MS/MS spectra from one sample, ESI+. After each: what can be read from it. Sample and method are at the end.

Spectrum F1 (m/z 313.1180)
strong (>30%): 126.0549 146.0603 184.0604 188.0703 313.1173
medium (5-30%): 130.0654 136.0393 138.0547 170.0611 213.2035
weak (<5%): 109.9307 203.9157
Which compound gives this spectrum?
Tentatively Calipyridone C, Cc1cc(O)cc(=O)n1C(Cc1c[nH]c2ccccc12)C(=O)O (C17H16N2O4, [M+H]+). Confidence 0.51. It comes off at 163 s.
Peak assignments: 313.1173 = C17H17N2O4+ precursor; 188.0703 = C11H10NO2+; 184.0604 = C8H10NO4+; 146.0603 = C9H8NO+; 138.0547 = C7H8NO2+; 136.0393 = C7H6NO2+; 130.0654 = C9H8N+; 126.0549 = C6H8NO2+
Chance of each structure for C17H16N2O4 [M+H]+: Calipyridone C, Cc1cc(O)cc(=O)n1C(Cc1c[nH]c2ccccc12)C(=O)O: 51%; none of these: 49%

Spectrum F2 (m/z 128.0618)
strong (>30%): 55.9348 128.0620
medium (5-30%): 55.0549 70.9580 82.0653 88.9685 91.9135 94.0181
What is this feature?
Reads as inorganic or metal-containing ion. A better scan would help confirm this. Confidence 0.78. It comes off at 164 s.

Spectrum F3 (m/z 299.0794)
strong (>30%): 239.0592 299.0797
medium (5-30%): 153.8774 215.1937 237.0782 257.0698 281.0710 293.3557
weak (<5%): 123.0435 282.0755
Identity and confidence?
Reads as metal adduct ion. Confidence 0.52. It comes off at 165 s.

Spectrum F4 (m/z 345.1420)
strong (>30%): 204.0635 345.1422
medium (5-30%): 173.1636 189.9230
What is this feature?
Likely formula C16H22N2O5 ([M+Na]+, ion C16H22N2NaO5+). Confidence 0.72. It comes off at 171 s.
Peak assignments: 345.1422 = C16H22N2NaO5+ precursor; 204.0635 = C9H11NNaO3+

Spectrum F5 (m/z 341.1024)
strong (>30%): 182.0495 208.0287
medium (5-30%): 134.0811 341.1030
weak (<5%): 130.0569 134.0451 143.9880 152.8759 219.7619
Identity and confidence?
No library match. No confident formula. By mass alone: 134.0811 C5H12NO3+. It comes off at 173 s.

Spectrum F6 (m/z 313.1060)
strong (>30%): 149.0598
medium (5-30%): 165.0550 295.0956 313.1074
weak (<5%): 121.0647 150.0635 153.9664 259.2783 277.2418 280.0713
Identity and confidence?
Likely formula C18H16O5 ([M+H]+, ion C18H17O5+). Confidence 0.72. It comes off at 179 s.
Peak assignments: 313.1074 = C18H17O5+ precursor; 295.0956 = C18H15O4+ (H2O lost); 165.0550 = C9H9O3+; 149.0598 = C9H9O2+

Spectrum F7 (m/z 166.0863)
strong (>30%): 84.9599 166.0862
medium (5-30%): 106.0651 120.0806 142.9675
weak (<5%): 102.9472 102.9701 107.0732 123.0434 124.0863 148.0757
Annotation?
Likely formula C9H11NO2 ([M+H]+, ion C9H12NO2+). Confidence 0.92. It comes off at 181 s.
Peak assignments: 166.0862 = C9H12NO2+ precursor; 148.0757 = C9H10NO+ (H2O lost); 123.0434 = C7H7O2+ (C2H5N lost); 120.0806 = C8H10N+ (CH2O2 lost); 106.0651 = C7H8N+ (C2H4O2 lost)
Chance of each structure for C9H11NO2 [M+H]+: 3-(4-Aminophenyl)propionic acid, Nc1ccc(CCC(=O)O)cc1: 42%; 3-(3-aminophenyl)propanoic acid, Nc1cccc(CCC(=O)O)c1: 3%; none of these: 55%

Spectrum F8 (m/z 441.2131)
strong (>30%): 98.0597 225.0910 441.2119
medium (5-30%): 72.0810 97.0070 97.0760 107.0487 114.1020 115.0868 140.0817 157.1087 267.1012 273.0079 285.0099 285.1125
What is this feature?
Likely formula C23H28N4O5 ([M+H]+, ion C23H29N4O5+). Confidence 0.74. It comes off at 184 s.
Peak assignments: 441.2119 = C23H29N4O5+ precursor; 285.1125 = C17H17O4+; 267.1012 = C17H15O3+; 225.0910 = C15H13O2+; 157.1087 = C6H13N4O+; 140.0817 = C6H10N3O+; 115.0868 = C5H11N2O+; 114.1020 = C5H12N3+; 107.0487 = C7H7O+; 98.0597 = C5H8NO+; 97.0760 = C5H9N2+; 72.0810 = C4H10N+
Chance of each structure for C23H28N4O5 [M+H]+: N=C(N)NCCCCNC(=O)C1c2cc(CCC(=O)O)ccc2OC1c1ccc(O)cc1 (in silico): 13%; N=C(N)NCCCCNC(=O)C1C(c2ccc(O)cc2)C(C(=O)O)C1c1ccc(O)cc1 (in silico): 3%; none of these: 84%

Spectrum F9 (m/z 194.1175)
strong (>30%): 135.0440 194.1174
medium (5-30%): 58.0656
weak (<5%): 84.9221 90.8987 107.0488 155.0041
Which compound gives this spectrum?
Tentatively (4-carboxyphenyl)methyl-trimethylazanium, C[N+](C)(C)Cc1ccc(C(=O)O)cc1 (C11H16NO2, [M]+). Confidence 0.58. It comes off at 185 s.
Peak assignments: 194.1174 = C11H16NO2+ precursor; 135.0440 = C8H7O2+ (C3H9N lost); 58.0656 = C3H8N+
Chance of each structure for C11H16NO2 [M]+: (4-carboxyphenyl)methyl-trimethylazanium, C[N+](C)(C)Cc1ccc(C(=O)O)cc1: 58%; (3-carboxyphenyl)methyl-trimethylazanium, C[N+](C)(C)Cc1cccc(C(=O)O)c1: 6%; none of these: 36%

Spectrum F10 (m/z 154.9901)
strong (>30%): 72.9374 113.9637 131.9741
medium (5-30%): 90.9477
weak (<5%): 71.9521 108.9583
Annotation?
Reads as inorganic or metal-containing ion. Confidence 0.80. It comes off at 185 s.

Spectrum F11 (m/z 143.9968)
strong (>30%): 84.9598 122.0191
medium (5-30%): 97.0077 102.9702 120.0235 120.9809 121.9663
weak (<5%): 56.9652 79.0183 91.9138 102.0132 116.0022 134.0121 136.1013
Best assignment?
Reads as inorganic or metal-containing ion. A better scan would help confirm this. Confidence 0.78. It comes off at 185 s.

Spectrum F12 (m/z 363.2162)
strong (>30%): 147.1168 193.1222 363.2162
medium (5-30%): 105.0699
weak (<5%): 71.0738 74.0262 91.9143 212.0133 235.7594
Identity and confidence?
Likely formula C21H30O5 ([M+H]+, ion C21H31O5+). Confidence 0.71. It comes off at 187 s.
Peak assignments: 363.2162 = C21H31O5+ precursor; 193.1222 = C12H17O2+; 147.1168 = C11H15+; 105.0699 = C8H9+

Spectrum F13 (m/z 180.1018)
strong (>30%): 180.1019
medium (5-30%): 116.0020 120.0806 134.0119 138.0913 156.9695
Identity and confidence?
Ion formula C10H14NO2+; adduct and structure open. It comes off at 188 s.

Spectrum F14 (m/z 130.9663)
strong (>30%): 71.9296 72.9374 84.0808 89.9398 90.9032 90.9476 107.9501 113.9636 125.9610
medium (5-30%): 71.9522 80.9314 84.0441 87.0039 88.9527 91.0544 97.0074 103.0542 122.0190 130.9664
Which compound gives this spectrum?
Reads as inorganic or metal-containing ion. Confidence 0.80. It comes off at 189 s.

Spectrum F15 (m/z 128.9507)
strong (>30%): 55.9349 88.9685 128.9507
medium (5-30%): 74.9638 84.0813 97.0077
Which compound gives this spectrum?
Likely iron adduct ion: FeC2H3NO2+. A better scan would help confirm this. Confidence 0.95. It comes off at 190 s.

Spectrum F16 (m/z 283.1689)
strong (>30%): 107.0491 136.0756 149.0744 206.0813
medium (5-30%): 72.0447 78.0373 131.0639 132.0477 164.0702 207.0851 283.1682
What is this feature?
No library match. No confident formula. By mass alone: 107.0491 C7H7O+, 72.0447 C3H6NO+. It comes off at 194 s.

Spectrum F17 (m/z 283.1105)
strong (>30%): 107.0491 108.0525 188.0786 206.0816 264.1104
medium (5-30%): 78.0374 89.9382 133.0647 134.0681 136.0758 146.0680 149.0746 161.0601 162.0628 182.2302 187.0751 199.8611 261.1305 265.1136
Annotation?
Likely formula C13H18N2O3S ([M+H]+, ion C13H19N2O3S+). A better scan would help confirm this. Confidence 0.92. It comes off at 195 s.
Peak assignments: 206.0816 = C11H12NO3+ (C2H7NS lost); 187.0751 = C12H11O2+ (CH8N2OS lost); 161.0601 = C10H9O2+; 149.0746 = C5H13N2OS+; 136.0758 = C8H10NO+; 133.0647 = C9H9O+; 107.0491 = C7H7O+; 78.0374 = C2H8NS+
Chance of each structure for C13H18N2O3S [M+H]+: O=C(CCN=C(O)Cc1ccc(O)cc1)NCCS (in silico): 11%; none of these: 89%

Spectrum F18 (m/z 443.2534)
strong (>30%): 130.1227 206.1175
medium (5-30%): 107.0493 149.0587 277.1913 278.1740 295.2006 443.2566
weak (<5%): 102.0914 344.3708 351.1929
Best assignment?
Likely formula C25H34N2O5 ([M+H]+, ion C25H35N2O5+). Confidence 0.80. It comes off at 200 s.
Peak assignments: 443.2566 = C25H35N2O5+ precursor; 351.1929 = C18H27N2O5+ (C7H8 lost); 295.2006 = C16H27N2O3+; 278.1740 = C16H24NO3+; 277.1913 = C16H25N2O2+; 206.1175 = C12H16NO2+; 149.0587 = C9H9O2+; 130.1227 = C7H16NO+; 107.0493 = C7H7O+
Chance of each structure for C25H34N2O5 [M+H]+: O=C(CCc1ccc(O)cc1)NCCCN(CCCCO)C(=O)CCc1ccc(O)cc1 (in silico): 18%; none of these: 82%

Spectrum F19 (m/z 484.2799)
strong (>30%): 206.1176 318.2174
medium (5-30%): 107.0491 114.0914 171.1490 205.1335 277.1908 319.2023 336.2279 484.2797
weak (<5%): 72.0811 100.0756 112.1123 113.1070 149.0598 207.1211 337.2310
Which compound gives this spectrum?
Tentatively CC(=O)NCCCCN(CCCNC(=O)CCc1ccc(O)cc1)C(=O)CCc1ccc(O)cc1 (C27H37N3O5, [M+H]+). Likely class: Phenols. Confidence 0.66. It comes off at 201 s.
Peak assignments: 484.2797 = C27H38N3O5+ precursor; 336.2279 = C18H30N3O3+; 319.2023 = C18H27N2O3+; 318.2174 = C18H28N3O2+; 277.1908 = C16H25N2O2+; 206.1176 = C12H16NO2+; 205.1335 = C12H17N2O+; 171.1490 = C9H19N2O+; 149.0598 = C9H9O2+; 114.0914 = C6H12NO+; 107.0491 = C7H7O+
Chance of each structure for C27H37N3O5 [M+H]+: CC(=O)NCCCCN(CCCNC(=O)CCc1ccc(O)cc1)C(=O)CCc1ccc(O)cc1: 66%; none of these: 34%

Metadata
Species: Mus musculus
Acquired on: Q Exactive
Preparation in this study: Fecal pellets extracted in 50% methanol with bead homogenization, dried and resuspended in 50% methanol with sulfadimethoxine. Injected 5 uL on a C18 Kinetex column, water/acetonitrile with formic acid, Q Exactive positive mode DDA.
Run details: time: day -1; strain: C57BL/6N; material: feces; method: C18 reverse phase, positive mode, Q Exactive; treatment: heat-killed Mycobacterium vaccae immunization (vs vehicle); setting: chronic disruption of rhythms; social defeat: SHC; latitude and longitude as deposited: 40.10 N, 107.25 W
Data set: ONR Primary - Stool
